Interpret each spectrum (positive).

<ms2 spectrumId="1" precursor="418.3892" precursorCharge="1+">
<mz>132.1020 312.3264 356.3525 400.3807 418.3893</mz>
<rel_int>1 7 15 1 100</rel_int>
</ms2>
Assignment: Composition C24H52NO4+; not identified further. Eluted at 1.6 min. Collision energy 25.

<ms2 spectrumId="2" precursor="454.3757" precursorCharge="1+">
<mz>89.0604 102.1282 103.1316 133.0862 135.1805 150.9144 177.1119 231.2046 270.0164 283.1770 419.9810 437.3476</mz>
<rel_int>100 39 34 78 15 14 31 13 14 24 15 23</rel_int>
<ion>"C4H9O2+" "" "" "C6H13O3+" "" "" "" "" "" "C12H27O7+ loss of C11H25N" "" ""</ion>
</ms2>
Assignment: Composition C23H52NO7+; not identified further. Likely class: Organooxygen compounds. This scan alone may not settle the call. The spectrum may be mixed. Eluted at 1.6 min. Collision energy 25.

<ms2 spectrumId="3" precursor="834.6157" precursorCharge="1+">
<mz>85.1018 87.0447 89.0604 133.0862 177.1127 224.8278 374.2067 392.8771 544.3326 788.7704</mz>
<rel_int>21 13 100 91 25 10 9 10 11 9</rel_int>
<ion>"C6H13+" "C4H7O2+" "C4H9O2+" "C6H13O3+" "C8H17O4+" "" "" "" "" ""</ion>
</ms2>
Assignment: Tentatively CCCCCCCCCCCCCOCCOCCOCCOCCOCCOCCOCCOCCOCCOCCOCCOCCOCCOCCO or a related isomer (C41H84O15, [M+NH4]+). Likely class: Organooxygen compounds. Eluted at 1.6 min. Collision energy 25.
Structure candidates for C41H84O15 [M+NH4]+, most likely first: CCCCCCCCCCCCCOCCOCCOCCOCCOCCOCCOCCOCCOCCOCCOCCOCCOCCOCCO 37%; CC(C)CCCCCCCCCCOCCOCCOCCOCCOCCOCCOCCOCCOCCOCCOCCOCCOCCOCCO 5%; something else 58%

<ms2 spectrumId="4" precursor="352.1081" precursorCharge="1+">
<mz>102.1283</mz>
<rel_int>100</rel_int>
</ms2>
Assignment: Small ions: 102.1283 C6H16N+. No confident formula. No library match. Eluted at 1.6 min. Collision energy 25.

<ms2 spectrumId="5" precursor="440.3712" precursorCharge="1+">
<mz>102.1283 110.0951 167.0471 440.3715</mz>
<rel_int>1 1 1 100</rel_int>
<ion>"C6H16N+" "C5H13NNa+" "" "precursor"</ion>
</ms2>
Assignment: Tentatively CCCCCCCCCCCCCCCCN(CCOCCO)CCOCCO or a related isomer (C24H51NO4, [M+Na]+). Another ion of the same compound would help confirm this. Eluted at 1.6 min. Collision energy 25.

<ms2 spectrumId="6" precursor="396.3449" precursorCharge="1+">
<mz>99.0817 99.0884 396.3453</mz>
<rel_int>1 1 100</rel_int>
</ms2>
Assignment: Composition C22H47NNaO3+; not identified further. Another ion of the same compound would help confirm this. Eluted at 1.6 min. Collision energy 25.

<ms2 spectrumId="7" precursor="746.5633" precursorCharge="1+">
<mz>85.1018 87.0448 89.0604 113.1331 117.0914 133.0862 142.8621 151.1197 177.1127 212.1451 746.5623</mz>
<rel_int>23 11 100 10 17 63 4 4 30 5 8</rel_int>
<ion>"C6H13+" "C4H7O2+" "C4H9O2+" "C8H17+" "C6H13O2+" "C6H13O3+" "" "" "C8H17O4+" "C15H18N+" "precursor"</ion>
</ms2>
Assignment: Likely formula C37H76O13 ([M+NH4]+, ion C37H80NO13+). Eluted at 1.7 min. Collision energy 25.
Structure candidates for C37H76O13 [M+NH4]+, most likely first: CCCCCCCCCCCCCOCCOCCOCCOCCOCCOCCOCCOCCOCCOCCOCCOCCO 37%; CC(C)CCCCCCCCCCOCCOCCOCCOCCOCCOCCOCCOCCOCCOCCOCCOCCO 4%; something else 59%

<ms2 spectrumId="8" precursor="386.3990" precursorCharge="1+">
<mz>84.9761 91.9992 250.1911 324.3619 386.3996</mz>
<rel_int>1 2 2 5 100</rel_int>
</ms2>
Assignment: Ion formula probably C24H52NO2+. This scan alone may not settle the call. Eluted at 1.7 min. Collision energy 25.

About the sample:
Species: Homo sapiens
MS platform: Thermo Q Exactive Orbitrap
Sample metadata: a blank or control run
Medium: DMEM with 10% fetal bovine serum
Strain: RCC4
Genotype: control shRNA (shNC)
Method: positive ion mode
Material: renal cancer cells
Extract: methanol-chloroform lipid extraction
Project: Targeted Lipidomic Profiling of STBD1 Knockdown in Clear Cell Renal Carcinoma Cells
